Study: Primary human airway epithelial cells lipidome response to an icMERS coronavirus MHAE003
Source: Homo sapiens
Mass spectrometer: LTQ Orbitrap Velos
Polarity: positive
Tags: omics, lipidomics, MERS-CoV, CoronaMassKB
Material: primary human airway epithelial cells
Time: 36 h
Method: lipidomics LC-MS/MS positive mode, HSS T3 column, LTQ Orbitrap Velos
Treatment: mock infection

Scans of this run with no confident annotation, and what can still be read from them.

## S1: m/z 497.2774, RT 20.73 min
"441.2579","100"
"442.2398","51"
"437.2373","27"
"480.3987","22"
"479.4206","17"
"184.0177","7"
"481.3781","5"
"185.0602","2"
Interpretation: Composition C28H43NaO4P+; not identified further. Another ion of the same compound would help confirm this.

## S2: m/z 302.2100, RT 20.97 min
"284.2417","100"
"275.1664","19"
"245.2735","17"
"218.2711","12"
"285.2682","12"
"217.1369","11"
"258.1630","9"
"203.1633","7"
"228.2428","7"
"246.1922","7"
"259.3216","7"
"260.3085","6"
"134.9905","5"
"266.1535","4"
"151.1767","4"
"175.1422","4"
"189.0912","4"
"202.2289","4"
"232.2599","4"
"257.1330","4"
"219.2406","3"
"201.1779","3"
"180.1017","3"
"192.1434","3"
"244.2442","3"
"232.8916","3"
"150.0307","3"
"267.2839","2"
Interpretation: Ion formula probably C19H28NO2+. Much of the strong signal is not assigned to this ion.

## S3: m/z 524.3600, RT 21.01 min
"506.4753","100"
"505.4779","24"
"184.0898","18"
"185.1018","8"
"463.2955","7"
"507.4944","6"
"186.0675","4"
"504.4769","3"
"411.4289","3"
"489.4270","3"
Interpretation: Ion formula probably C26H53NO7P+. The selected precursor is its M+2 isotope peak.

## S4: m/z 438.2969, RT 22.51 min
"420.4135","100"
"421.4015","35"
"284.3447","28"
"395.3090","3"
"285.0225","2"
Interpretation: Composition C21H45NO6P+; not identified further. This scan alone may not settle the call. Much of the strong signal is not assigned to this ion.

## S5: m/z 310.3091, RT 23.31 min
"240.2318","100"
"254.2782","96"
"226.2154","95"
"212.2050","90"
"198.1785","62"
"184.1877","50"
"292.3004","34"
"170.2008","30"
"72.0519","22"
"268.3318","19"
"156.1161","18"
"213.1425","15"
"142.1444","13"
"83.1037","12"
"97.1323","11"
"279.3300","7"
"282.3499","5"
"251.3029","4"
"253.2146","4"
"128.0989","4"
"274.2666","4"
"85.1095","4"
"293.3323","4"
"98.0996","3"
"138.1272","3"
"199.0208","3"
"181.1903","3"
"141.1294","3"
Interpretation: Ion C20H40NO+, likely [M+H]+ of C20H39NO; structure open. Much of the strong signal is not assigned to this ion.

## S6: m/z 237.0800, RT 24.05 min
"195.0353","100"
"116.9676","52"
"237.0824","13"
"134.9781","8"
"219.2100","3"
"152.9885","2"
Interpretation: Reads as calcium adduct ion (CaC8H21O3S+). (p = 0.93)

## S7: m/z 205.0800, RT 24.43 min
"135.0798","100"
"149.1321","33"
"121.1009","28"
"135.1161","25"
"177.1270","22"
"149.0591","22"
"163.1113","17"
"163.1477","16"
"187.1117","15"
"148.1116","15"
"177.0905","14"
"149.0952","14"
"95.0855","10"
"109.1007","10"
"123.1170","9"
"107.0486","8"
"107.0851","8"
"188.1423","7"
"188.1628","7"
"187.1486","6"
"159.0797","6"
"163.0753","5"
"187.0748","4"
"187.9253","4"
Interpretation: No annotation.

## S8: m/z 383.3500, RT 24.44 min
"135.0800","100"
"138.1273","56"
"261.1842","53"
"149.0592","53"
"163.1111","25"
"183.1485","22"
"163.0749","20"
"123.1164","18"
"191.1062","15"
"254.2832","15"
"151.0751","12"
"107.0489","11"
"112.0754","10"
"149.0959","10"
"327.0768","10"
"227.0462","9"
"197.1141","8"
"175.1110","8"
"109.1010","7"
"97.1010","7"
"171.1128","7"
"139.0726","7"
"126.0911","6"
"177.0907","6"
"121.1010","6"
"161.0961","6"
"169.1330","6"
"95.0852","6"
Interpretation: Low-mass fragments fit 138.1273 C9H16N+, 123.1164 C9H15+, 121.1010 C9H13+, 109.1010 C8H13+, 97.1010 C7H13+, 95.0852 C7H11+.
